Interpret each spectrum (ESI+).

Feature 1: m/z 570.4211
227.200 ... 1000 (C14H27O2+)
89.060 ... 273 (C4H9O2+)
228.204 ... 253
133.086 ... 84
199.169 ... 70 (C12H23O2+)
59.050 ... 56 (C3H7O+)
113.060 ... 47 (C6H9O2+)
71.086 ... 41 (C5H11+)
489.339 ... 41 (C26H49O8+)
87.045 ... 40 (C4H7O2+)
57.071 ... 37
85.102 ... 34
229.207 ... 26
437.193 ... 22
103.076 ... 21
Annotation: [M+NH4]+ of C28H56O10; a weak lead is CCCCCCCCCCCC(=O)OCCOCCOCCOCCOCCOCCOCCOCCO or something close to it. Class: Fatty Acyls. tR 24.5 min.
Chance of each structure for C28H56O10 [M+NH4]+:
  CCCCCCCCCCCC(=O)OCCOCCOCCOCCOCCOCCOCCOCCO: 0.45
  something else: 0.55

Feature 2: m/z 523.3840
227.201 ... 1000 (C14H27O2+)
445.313 ... 187 (C24H45O7+)
228.204 ... 178
59.050 ... 122 (C3H7O+)
89.060 ... 106 (C4H9O2+)
199.169 ... 103 (C12H23O2+)
125.000 ... 79
103.076 ... 71 (C5H11O2+)
57.071 ... 40
73.029 ... 37
133.086 ... 32
85.102 ... 31
71.086 ... 30
367.113 ... 28
95.086 ... 25
169.026 ... 25
383.276 ... 23
87.045 ... 23
Annotation: [M+H]+ of C27H54O9; a weak lead is CCCCCCCCCCCC(=O)OCCOCCOCCOCCOCCOCCOCCOC or something close to it. tR 24.8 min.
Chance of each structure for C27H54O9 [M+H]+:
  CCCCCCCCCCCC(=O)OCCOCCOCCOCCOCCOCCOCCOC: 0.39
  something else: 0.61

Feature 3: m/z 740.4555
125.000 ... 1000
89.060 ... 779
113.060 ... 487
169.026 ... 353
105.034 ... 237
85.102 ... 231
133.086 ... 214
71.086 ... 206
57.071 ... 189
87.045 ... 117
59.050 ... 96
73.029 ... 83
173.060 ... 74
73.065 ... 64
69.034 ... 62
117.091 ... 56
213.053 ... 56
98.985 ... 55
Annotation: By mass alone: 89.060 C4H9O2+, 87.045 C4H7O2+, 85.102 C6H13+, 73.029 C3H5O2+, 71.086 C5H11+, 59.050 C3H7O+, 57.071 C4H9+. Possible markers: 89.060 (polyethylene glycol unit). Candidate ion formulas, none certain: C37H67NNaO12+ (score 0.10, explains 98%). tR 24.7 min.

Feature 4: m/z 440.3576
89.060 ... 1000 (C4H9O2+)
227.200 ... 466 (C14H27O2+)
133.086 ... 277
71.086 ... 254 (C5H11+)
85.102 ... 252 (C6H13+)
57.071 ... 194 (C4H9+)
228.204 ... 107
73.066 ... 64 (C4H9O+)
87.045 ... 64 (C4H7O2+)
90.064 ... 48
83.086 ... 43 (C6H11+)
149.023 ... 41
177.112 ... 36
113.060 ... 30
99.117 ... 24
69.071 ... 20
125.000 ... 20
Annotation: [M+NH4]+ of C22H46O7; a weak lead is CCCCCCCCCCOCCOCCOCCOCCOCCOCCO or something close to it. tR 24.9 min.
Chance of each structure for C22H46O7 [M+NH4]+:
  CCCCCCCCCCOCCOCCOCCOCCOCCOCCO: 0.28
  CC(C)CCCCCCCOCCOCCOCCOCCOCCOCCO: 0.08
  CCCCCCCC(C)COCCOCCOCCOCCOCCOCCO: 0.03
  something else: 0.61

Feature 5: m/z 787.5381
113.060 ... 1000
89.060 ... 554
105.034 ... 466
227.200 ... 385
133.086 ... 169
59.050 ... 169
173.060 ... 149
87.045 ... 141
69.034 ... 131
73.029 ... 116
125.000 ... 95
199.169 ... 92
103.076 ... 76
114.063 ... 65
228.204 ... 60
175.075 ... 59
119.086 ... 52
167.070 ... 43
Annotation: By mass alone: 89.060 C4H9O2+, 87.045 C4H7O2+, 73.029 C3H5O2+, 59.050 C3H7O+. Possible markers: 89.060 (polyethylene glycol unit). tR 24.6 min.

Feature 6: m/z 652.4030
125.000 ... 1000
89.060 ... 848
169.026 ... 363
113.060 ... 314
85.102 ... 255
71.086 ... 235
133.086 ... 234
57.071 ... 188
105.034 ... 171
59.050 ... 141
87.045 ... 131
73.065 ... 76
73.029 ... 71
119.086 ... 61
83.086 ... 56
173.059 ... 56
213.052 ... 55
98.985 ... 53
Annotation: By mass alone: 89.060 C4H9O2+, 87.045 C4H7O2+, 85.102 C6H13+, 83.086 C6H11+, 73.029 C3H5O2+, 71.086 C5H11+, 59.050 C3H7O+, 57.071 C4H9+. Possible markers: 89.060 (polyethylene glycol unit). tR 24.5 min.

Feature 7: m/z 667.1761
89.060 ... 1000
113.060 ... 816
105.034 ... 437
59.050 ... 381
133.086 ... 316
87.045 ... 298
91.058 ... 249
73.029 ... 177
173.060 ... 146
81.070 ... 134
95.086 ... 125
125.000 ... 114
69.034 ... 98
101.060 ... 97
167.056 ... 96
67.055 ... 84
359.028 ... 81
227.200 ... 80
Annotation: By mass alone: 89.060 C4H9O2+, 87.045 C4H7O2+, 73.029 C3H5O2+, 67.055 C5H7+, 59.050 C3H7O+. Possible markers: 89.060 (polyethylene glycol unit). tR 24.7 min.

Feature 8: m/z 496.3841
227.200 ... 1000 (C14H27O2+)
228.204 ... 157
199.169 ... 106 (C12H23O2+)
59.050 ... 78 (C3H7O+)
103.076 ... 67 (C5H11O2+)
89.060 ... 32
Annotation: [M+NH4]+ of C25H50O8; a weak lead is CCCCCCCCCCCC(=O)OCCOCCOCCOCCOCCOCCOC or something close to it. Class: Fatty Acyls. tR 24.8 min.
Chance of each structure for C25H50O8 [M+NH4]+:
  CCCCCCCCCCCC(=O)OCCOCCOCCOCCOCCOCCOC: 0.60
  something else: 0.40

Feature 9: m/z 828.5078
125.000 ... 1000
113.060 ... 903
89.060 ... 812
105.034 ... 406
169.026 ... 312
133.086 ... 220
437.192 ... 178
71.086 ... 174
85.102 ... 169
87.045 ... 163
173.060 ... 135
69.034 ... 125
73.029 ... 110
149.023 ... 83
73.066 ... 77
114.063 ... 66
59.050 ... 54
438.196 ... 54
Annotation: By mass alone: 89.060 C4H9O2+, 87.045 C4H7O2+, 85.102 C6H13+, 73.029 C3H5O2+, 71.086 C5H11+, 59.050 C3H7O+. Possible markers: 89.060 (polyethylene glycol unit). tR 24.7 min.

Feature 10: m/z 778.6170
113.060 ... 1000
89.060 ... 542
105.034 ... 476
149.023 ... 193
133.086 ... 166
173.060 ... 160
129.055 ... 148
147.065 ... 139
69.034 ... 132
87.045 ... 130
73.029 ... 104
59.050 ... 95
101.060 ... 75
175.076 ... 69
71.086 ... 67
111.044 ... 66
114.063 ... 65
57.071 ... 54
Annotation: By mass alone: 89.060 C4H9O2+, 87.045 C4H7O2+, 73.029 C3H5O2+, 71.086 C5H11+, 59.050 C3H7O+, 57.071 C4H9+. Possible markers: 89.060 (polyethylene glycol unit). tR 24.6 min.

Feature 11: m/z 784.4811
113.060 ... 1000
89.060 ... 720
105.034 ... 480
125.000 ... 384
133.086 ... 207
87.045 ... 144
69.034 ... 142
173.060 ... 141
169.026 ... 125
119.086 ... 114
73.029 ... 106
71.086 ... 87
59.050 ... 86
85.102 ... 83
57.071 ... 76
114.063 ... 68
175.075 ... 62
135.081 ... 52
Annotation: By mass alone: 89.060 C4H9O2+, 87.045 C4H7O2+, 85.102 C6H13+, 73.029 C3H5O2+, 71.086 C5H11+, 59.050 C3H7O+, 57.071 C4H9+. Possible markers: 89.060 (polyethylene glycol unit). tR 24.5 min.

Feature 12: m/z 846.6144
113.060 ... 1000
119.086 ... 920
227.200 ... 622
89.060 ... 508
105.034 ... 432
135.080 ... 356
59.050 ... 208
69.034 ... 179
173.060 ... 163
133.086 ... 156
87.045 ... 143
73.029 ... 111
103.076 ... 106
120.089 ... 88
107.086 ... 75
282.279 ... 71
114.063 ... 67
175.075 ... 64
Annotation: By mass alone: 89.060 C4H9O2+, 87.045 C4H7O2+, 73.029 C3H5O2+, 59.050 C3H7O+. Possible markers: 89.060 (polyethylene glycol unit). tR 24.6 min.

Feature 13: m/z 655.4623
227.200 ... 1000 (C14H27O2+)
59.050 ... 218 (C3H7O+)
89.060 ... 156 (C4H9O2+)
228.203 ... 134
103.076 ... 132 (C5H11O2+)
113.060 ... 98 (C6H9O2+)
105.034 ... 54 (C7H5O+)
119.086 ... 51 (C9H11+)
199.169 ... 50 (C12H23O2+)
73.029 ... 49 (C3H5O2+)
87.045 ... 49 (C4H7O2+)
133.086 ... 47
125.000 ... 46
95.086 ... 32
135.081 ... 29
71.086 ... 26
57.071 ... 25
85.102 ... 22
Annotation: [M+H]+ of C33H66O12; a weak lead is CCCCCCCCCCCC(=O)OCCOCCOCCOCCOCCOCCOCCOCCOCCOCCOC or something close to it. tR 24.4 min.
Chance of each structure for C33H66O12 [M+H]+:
  CCCCCCCCCCCC(=O)OCCOCCOCCOCCOCCOCCOCCOCCOCCOCCOC: 0.56
  something else: 0.44

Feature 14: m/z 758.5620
227.200 ... 1000 (C14H27O2+)
89.060 ... 247 (C4H9O2+)
113.060 ... 237 (C6H9O2+)
59.050 ... 207 (C3H7O+)
502.409 ... 181
458.384 ... 157
103.076 ... 153 (C5H11O2+)
696.525 ... 133 (C36H74NO11+)
282.279 ... 126 (C18H36NO+)
740.551 ... 119 (C38H78NO12+)
105.034 ... 117 (C7H5O+)
520.421 ... 112 (C28H58NO7+)
114.092 ... 86 (C6H12NO+)
476.394 ... 84 (C26H54NO6+)
264.268 ... 81 (C18H34N+)
546.435 ... 80
414.357 ... 71 (C24H48NO4+)
741.553 ... 68
Annotation: Ion formula probably C38H80NO13+. tR 24.6 min.

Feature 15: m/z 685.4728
227.200 ... 1000 (C14H27O2+)
113.060 ... 942 (C6H9O2+)
89.060 ... 935 (C4H9O2+)
105.034 ... 485 (C7H5O+)
59.050 ... 345 (C3H7O+)
87.045 ... 287 (C4H7O2+)
133.086 ... 267
73.029 ... 178 (C3H5O2+)
119.086 ... 178 (C9H11+)
228.204 ... 162
173.060 ... 161
272.294 ... 148
149.023 ... 118
69.034 ... 118 (C4H5O+)
171.138 ... 92 (C10H19O2+)
91.058 ... 88
81.070 ... 88 (C6H9+)
101.060 ... 81 (C5H9O2+)
Annotation: Ion formula probably C34H69O13+. tR 24.5 min.

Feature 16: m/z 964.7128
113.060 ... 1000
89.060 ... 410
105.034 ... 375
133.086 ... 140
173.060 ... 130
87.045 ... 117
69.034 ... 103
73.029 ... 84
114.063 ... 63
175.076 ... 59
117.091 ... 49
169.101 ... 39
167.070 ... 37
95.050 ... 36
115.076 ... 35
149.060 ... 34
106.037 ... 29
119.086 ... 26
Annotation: By mass alone: 89.060 C4H9O2+, 87.045 C4H7O2+, 73.029 C3H5O2+. Possible markers: 89.060 (polyethylene glycol unit). tR 24.6 min.

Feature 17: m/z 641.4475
227.200 ... 1000 (C14H27O2+)
89.060 ... 748 (C4H9O2+)
113.060 ... 442 (C6H9O2+)
105.034 ... 220 (C7H5O+)
133.086 ... 219
59.050 ... 216 (C3H7O+)
87.045 ... 189 (C4H7O2+)
228.204 ... 164
73.029 ... 127 (C3H5O2+)
171.138 ... 124 (C10H19O2+)
101.060 ... 91 (C5H9O2+)
81.070 ... 84 (C6H9+)
95.086 ... 83 (C7H11+)
173.060 ... 70
103.076 ... 64 (C5H11O2+)
57.071 ... 60 (C4H9+)
241.180 ... 58 (C14H25O3+)
69.034 ... 55 (C4H5O+)
Annotation: Ion formula probably C32H65O12+. tR 24.6 min.
Chance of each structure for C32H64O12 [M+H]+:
  CCCCCCCCCCCC(=O)OCCOCCOCCOCCOCCOCCOCCOCCOCCOCCO: 0.21
  something else: 0.79

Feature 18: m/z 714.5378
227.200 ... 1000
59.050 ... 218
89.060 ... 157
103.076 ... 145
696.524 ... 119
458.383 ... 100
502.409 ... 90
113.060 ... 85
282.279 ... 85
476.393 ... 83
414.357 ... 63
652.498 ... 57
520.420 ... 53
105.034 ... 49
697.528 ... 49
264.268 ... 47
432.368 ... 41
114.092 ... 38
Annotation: By mass alone: 89.060 C4H9O2+, 59.050 C3H7O+. Possible markers: 89.060 (polyethylene glycol unit). Candidate ion formulas, none certain: C43H72NO7+ (score 0.23, explains 100%). tR 24.7 min.

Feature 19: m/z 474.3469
89.060 ... 1000
133.086 ... 551
87.045 ... 501 (C4H7O2+)
125.000 ... 394
169.026 ... 220
117.091 ... 220 (C6H13O2+)
71.086 ... 137 (C5H11+)
85.102 ... 137 (C6H13+)
73.029 ... 126 (C3H5O2+)
115.076 ... 124 (C6H11O2+)
119.086 ... 116 (C9H11+)
99.081 ... 113 (C6H11O+)
103.076 ... 96 (C5H11O2+)
83.086 ... 89 (C6H11+)
155.143 ... 78 (C10H19O+)
177.112 ... 67
81.071 ... 65 (C6H9+)
319.115 ... 62
Annotation: Ion formula probably C25H48NO7+. The call may need more than this one scan. tR 24.8 min.

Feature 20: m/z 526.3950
227.200 ... 1000 (C14H27O2+)
89.060 ... 333 (C4H9O2+)
228.204 ... 219
133.086 ... 104
445.313 ... 87 (C24H45O7+)
199.169 ... 84 (C12H23O2+)
57.071 ... 63 (C4H9+)
71.086 ... 54 (C5H11+)
85.102 ... 54 (C6H13+)
87.045 ... 42 (C4H7O2+)
113.060 ... 36
59.050 ... 30
73.065 ... 24
446.316 ... 21
Annotation: Ion C26H56NO9+, likely [M+NH4]+ of C26H52O9; structure open. tR 24.8 min.
Chance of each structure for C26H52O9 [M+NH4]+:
  CCCCCCCCCCCC(=O)OCCOCCOCCOCCOCCOCCOCCO: 0.55
  something else: 0.45

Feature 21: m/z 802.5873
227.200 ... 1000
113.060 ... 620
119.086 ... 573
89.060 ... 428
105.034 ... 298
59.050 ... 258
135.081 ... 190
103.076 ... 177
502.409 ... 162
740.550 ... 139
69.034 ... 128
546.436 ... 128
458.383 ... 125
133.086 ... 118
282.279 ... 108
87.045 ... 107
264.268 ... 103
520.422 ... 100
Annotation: By mass alone: 89.060 C4H9O2+, 87.045 C4H7O2+, 59.050 C3H7O+. Possible markers: 89.060 (polyethylene glycol unit). tR 24.4 min.

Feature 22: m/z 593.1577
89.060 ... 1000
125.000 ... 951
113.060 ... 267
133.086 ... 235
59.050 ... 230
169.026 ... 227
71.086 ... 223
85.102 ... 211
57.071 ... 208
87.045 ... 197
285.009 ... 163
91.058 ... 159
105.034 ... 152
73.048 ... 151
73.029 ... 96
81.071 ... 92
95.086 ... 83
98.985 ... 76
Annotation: By mass alone: 89.060 C4H9O2+, 87.045 C4H7O2+, 85.102 C6H13+, 81.071 C6H9+, 73.029 C3H5O2+, 71.086 C5H11+, 59.050 C3H7O+, 57.071 C4H9+. Possible markers: 89.060 (polyethylene glycol unit). tR 24.7 min.

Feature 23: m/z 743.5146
227.200 ... 1000 (C14H27O2+)
113.060 ... 650 (C6H9O2+)
89.060 ... 459 (C4H9O2+)
105.034 ... 311 (C7H5O+)
59.050 ... 272 (C3H7O+)
228.204 ... 157
103.076 ... 147 (C5H11O2+)
133.086 ... 140
87.045 ... 131 (C4H7O2+)
119.086 ... 118 (C9H11+)
125.000 ... 117
173.060 ... 103
73.029 ... 91 (C3H5O2+)
69.034 ... 85 (C4H5O+)
199.169 ... 56 (C12H23O2+)
135.081 ... 51 (C9H11O+)
57.071 ... 49 (C4H9+)
71.086 ... 46 (C5H11+)
Annotation: [M+H]+ of C37H74O14; a weak lead is CCCCCCCCCCCC(=O)OCCOCCOCCOCCOCCOCCOCCOCCOCCOCCOCCOCCOC or something close to it. tR 24.5 min.
Chance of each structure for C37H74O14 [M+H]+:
  CCCCCCCCCCCC(=O)OCCOCCOCCOCCOCCOCCOCCOCCOCCOCCOCCOCCOC: 0.58
  something else: 0.42

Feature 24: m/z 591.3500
125.000 ... 1000 (C4H6KO2+)
89.060 ... 897 (C4H9O2+)
589.392 ... 261
133.086 ... 248
169.026 ... 248 (C6H10KO3+)
113.060 ... 247 (C6H9O2+)
71.086 ... 234 (C5H11+)
57.071 ... 196 (C4H9+)
85.102 ... 194 (C6H13+)
87.045 ... 168 (C4H7O2+)
59.050 ... 165 (C3H7O+)
73.048 ... 118
105.034 ... 118 (C7H5O+)
285.009 ... 102
91.058 ... 99
73.029 ... 86 (C3H5O2+)
98.985 ... 71 (C2H4KO2+)
73.066 ... 68 (C4H9O+)
Annotation: [M+K]+ of C28H56O10; a weak lead is CCCCCCCCCCCC(=O)OCCOCCOCCOCCOCCOCCOCCOCCO or something close to it. Class: Fatty Acyls. Another ion of the same compound would help confirm this. tR 24.7 min.

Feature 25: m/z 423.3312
149.023 ... 1000
89.060 ... 687 (C4H9O2+)
227.200 ... 464 (C14H27O2+)
71.086 ... 385 (C5H11+)
127.112 ... 378 (C8H15O+)
57.071 ... 326 (C4H9+)
85.102 ... 188 (C6H13+)
59.050 ... 140 (C3H7O+)
109.102 ... 139 (C8H13+)
133.086 ... 137
125.000 ... 110
69.071 ... 90 (C5H9+)
228.204 ... 85
150.027 ... 83
87.045 ... 74 (C4H7O2+)
57.034 ... 67 (C3H5O+)
83.086 ... 59 (C6H11+)
73.065 ... 47 (C4H9O+)
Annotation: Ion C22H47O7+, likely [M+H]+ of C22H46O7; structure open. tR 24.9 min.
Chance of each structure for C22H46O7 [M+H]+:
  CCCCCCCCCCOCCOCCOCCOCCOCCOCCO: 0.26
  something else: 0.74

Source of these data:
Source: Theonella swinhoei
MS platform: Q Exactive
Run details: strain: yellow chemotype
Project: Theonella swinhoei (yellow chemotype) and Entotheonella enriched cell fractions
